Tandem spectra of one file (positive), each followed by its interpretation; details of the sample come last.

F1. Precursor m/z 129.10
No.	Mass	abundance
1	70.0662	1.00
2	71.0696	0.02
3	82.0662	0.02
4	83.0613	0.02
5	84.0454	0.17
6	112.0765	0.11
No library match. No confident formula. RT = 10.3 min

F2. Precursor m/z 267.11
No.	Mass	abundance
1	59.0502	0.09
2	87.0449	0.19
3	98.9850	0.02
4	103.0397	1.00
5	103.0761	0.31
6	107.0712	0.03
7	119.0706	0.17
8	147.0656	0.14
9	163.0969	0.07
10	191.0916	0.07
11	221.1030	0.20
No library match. No confident formula. By mass alone: 119.0706 C5H11O3+, 103.0761 C5H11O2+, 103.0397 C4H7O3+, 87.0449 C4H7O2+. RT = 10.5 min

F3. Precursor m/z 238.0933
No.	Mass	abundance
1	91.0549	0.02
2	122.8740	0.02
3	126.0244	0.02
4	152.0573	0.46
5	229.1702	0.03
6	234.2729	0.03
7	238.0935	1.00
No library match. No confident formula. RT = 10.9 min

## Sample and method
Organism: Sphingomonas_sp
Acquired on: Q Exactive
Preparation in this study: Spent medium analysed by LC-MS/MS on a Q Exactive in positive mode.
Sample metadata: treatment: bacterial isolate incubation in plant exudates; material: spent medium; strain: URHD0057; method: Q Exactive, positive mode, LC-MS/MS
Study: Avena isolates exudates uptake
Accession: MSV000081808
